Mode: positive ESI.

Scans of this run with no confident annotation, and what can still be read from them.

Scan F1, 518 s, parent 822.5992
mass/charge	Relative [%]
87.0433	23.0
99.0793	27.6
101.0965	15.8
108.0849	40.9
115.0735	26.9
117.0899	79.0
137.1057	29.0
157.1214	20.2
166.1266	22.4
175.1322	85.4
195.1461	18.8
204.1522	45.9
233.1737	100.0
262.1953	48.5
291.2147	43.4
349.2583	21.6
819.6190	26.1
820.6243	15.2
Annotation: Ion formula probably C47H85NO8P+. This scan alone may not settle the call.

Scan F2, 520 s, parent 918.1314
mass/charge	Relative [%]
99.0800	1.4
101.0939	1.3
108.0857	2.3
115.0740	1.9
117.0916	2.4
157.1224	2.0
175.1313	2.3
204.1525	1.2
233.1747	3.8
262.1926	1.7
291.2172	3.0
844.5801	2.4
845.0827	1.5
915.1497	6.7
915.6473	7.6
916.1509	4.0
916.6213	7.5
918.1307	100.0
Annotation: Low-mass fragments fit 157.1224 C9H17O2+.

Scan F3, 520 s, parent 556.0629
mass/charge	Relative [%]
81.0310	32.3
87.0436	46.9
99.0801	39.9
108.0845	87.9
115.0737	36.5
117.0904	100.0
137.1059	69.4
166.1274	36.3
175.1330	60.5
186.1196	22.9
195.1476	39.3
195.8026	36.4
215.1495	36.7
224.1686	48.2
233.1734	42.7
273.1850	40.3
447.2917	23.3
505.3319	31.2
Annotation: Low-mass fragments fit 99.0801 C6H11O+, 87.0436 C4H7O2+.

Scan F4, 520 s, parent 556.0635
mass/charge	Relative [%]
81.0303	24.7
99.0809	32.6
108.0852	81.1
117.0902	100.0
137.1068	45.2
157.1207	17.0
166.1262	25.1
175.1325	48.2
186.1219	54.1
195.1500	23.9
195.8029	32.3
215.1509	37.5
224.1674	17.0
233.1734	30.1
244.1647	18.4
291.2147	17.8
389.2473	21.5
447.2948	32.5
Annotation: Low-mass fragments fit 137.1068 C8H13N2+, 99.0809 C6H11O+.

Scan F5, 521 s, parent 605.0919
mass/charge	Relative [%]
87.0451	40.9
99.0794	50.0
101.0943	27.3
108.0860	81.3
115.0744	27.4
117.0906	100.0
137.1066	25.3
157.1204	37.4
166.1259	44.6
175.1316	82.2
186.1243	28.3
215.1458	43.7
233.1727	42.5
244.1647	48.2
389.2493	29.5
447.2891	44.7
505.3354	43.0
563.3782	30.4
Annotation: Low-mass fragments fit 137.1066 C8H13N2+, 117.0906 C6H13O2+.

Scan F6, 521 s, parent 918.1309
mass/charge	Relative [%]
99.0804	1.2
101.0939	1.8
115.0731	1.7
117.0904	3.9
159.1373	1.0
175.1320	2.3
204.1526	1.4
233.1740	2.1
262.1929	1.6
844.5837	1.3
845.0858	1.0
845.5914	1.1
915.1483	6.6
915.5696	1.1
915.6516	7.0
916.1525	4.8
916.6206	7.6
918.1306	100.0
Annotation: Low-mass fragments fit 99.0804 C6H11O+.

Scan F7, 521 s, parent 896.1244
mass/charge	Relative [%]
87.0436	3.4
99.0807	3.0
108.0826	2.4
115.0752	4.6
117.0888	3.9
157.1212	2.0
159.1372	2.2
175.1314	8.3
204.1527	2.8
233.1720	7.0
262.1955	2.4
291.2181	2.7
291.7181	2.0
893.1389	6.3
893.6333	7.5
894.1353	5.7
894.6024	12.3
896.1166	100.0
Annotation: Low-mass fragments fit 115.0752 C6H11O2+, 99.0807 C6H11O+, 87.0436 C4H7O2+.

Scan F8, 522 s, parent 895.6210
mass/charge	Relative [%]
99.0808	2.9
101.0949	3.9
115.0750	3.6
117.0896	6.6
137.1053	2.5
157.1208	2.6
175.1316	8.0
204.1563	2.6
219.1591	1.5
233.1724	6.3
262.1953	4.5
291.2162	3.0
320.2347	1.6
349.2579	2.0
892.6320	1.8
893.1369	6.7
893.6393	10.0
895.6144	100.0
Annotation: Low-mass fragments fit 115.0750 C6H11O2+, 99.0808 C6H11O+.

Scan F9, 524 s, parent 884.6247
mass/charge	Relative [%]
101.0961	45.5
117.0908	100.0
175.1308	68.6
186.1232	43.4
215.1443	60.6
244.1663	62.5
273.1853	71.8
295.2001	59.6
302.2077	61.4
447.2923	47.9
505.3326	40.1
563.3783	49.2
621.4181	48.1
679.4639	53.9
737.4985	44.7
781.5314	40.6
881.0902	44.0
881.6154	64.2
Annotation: Low-mass fragments fit 117.0908 C6H13O2+, 101.0961 C6H13O+.

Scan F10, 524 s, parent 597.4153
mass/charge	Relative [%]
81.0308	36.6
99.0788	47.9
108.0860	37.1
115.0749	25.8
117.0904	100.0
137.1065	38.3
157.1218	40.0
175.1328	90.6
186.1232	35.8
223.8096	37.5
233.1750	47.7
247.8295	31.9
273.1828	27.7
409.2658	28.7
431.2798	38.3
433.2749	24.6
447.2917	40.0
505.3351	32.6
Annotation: Low-mass fragments fit 137.1065 C8H13N2+.

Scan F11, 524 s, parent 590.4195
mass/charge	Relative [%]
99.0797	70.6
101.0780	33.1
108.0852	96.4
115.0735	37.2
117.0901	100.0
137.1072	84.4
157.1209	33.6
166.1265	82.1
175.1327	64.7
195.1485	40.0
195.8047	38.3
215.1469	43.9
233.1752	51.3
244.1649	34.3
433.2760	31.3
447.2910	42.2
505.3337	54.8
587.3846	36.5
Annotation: Low-mass fragments fit 137.1072 C8H13N2+.

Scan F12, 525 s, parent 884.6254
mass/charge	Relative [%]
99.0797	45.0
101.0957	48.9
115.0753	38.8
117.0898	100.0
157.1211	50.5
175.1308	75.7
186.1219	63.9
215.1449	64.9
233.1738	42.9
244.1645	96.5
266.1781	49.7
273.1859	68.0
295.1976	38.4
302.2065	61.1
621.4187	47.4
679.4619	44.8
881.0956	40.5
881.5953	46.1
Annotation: Low-mass fragments fit 115.0753 C6H11O2+.

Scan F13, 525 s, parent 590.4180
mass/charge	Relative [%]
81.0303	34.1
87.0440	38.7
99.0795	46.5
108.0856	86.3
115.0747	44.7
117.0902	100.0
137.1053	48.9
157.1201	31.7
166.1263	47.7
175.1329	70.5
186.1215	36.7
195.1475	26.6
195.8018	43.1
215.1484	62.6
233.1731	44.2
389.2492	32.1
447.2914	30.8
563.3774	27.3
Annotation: Low-mass fragments fit 87.0440 C4H7O2+.

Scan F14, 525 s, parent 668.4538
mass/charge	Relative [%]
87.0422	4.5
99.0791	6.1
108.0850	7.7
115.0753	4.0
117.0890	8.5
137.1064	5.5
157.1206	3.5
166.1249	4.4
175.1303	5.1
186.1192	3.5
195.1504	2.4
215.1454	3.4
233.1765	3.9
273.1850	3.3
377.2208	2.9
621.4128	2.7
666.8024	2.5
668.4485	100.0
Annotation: Low-mass fragments fit 137.1064 C8H13N2+, 115.0753 C6H11O2+.

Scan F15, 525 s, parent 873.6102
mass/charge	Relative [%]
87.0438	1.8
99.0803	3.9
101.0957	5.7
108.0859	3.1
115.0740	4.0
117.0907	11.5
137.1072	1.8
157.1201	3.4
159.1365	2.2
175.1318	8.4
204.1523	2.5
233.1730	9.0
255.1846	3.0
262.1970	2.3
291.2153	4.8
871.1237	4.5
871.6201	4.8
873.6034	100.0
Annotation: Low-mass fragments fit 137.1072 C8H13N2+, 117.0907 C6H13O2+, 101.0957 C6H13O+, 99.0803 C6H11O+, 87.0438 C4H7O2+.

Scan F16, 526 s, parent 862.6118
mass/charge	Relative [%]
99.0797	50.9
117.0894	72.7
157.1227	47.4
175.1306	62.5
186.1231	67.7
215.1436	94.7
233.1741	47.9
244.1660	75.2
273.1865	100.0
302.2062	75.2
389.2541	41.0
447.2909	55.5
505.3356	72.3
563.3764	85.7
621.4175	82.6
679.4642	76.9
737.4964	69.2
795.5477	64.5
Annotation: Low-mass fragments fit 157.1227 C9H17O2+.

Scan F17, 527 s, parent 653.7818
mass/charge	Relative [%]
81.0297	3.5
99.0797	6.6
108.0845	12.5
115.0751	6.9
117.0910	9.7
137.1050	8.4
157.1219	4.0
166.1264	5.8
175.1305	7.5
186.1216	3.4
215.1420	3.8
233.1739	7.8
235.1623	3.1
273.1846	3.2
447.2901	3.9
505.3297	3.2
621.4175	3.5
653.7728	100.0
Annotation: Low-mass fragments fit 157.1219 C9H17O2+, 117.0910 C6H13O2+, 115.0751 C6H11O2+.

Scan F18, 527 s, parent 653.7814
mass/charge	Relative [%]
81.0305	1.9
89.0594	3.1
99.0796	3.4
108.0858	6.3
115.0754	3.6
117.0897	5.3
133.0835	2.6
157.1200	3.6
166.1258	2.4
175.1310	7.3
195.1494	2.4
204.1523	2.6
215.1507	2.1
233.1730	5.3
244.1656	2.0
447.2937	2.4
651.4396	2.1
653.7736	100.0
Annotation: Low-mass fragments fit 115.0754 C6H11O2+, 89.0594 C4H9O2+.

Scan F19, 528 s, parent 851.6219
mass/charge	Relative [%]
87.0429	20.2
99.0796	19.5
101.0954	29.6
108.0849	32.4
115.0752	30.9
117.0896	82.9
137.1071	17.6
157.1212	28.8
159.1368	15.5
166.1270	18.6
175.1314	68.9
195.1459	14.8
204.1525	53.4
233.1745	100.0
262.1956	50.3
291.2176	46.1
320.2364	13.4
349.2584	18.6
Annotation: Low-mass fragments fit 137.1071 C8H13N2+, 115.0752 C6H11O2+.

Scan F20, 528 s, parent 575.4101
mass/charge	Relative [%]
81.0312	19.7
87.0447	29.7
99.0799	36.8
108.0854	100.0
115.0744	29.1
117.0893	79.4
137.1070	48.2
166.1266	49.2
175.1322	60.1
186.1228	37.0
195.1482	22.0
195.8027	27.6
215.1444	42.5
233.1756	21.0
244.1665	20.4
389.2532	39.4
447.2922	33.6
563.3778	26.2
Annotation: Low-mass fragments fit 137.1070 C8H13N2+.

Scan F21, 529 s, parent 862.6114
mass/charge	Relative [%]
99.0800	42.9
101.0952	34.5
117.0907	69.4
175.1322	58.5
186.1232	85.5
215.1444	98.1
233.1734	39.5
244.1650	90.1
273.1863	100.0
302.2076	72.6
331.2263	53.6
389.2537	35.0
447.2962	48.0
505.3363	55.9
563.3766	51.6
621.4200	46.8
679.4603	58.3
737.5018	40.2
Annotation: Low-mass fragments fit 117.0907 C6H13O2+.

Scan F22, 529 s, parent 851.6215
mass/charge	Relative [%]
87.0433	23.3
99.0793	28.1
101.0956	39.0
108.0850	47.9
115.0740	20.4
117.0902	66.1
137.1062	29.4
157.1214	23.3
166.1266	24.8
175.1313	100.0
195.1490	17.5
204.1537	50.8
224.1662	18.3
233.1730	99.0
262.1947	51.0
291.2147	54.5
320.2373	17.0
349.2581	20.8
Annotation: Low-mass fragments fit 87.0433 C4H7O2+.

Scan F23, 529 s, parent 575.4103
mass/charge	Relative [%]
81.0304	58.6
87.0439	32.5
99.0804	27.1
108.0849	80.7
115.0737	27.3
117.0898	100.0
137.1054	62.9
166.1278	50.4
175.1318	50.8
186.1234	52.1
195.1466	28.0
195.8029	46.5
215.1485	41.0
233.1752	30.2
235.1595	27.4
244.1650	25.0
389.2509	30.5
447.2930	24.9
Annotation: Low-mass fragments fit 99.0804 C6H11O+, 87.0439 C4H7O2+.

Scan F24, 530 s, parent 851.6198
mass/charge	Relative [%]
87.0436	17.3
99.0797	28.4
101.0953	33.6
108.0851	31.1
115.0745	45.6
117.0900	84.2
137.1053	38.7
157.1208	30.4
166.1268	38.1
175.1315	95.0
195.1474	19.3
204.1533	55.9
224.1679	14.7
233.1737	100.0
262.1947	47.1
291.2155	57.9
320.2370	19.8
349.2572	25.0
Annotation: Low-mass fragments fit 87.0436 C4H7O2+.

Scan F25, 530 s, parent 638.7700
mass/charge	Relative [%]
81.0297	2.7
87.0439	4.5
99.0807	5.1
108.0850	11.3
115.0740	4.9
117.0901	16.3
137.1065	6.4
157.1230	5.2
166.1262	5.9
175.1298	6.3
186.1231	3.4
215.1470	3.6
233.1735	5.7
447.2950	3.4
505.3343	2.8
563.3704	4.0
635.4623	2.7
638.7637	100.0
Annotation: Low-mass fragments fit 137.1065 C8H13N2+, 99.0807 C6H11O+, 87.0439 C4H7O2+.
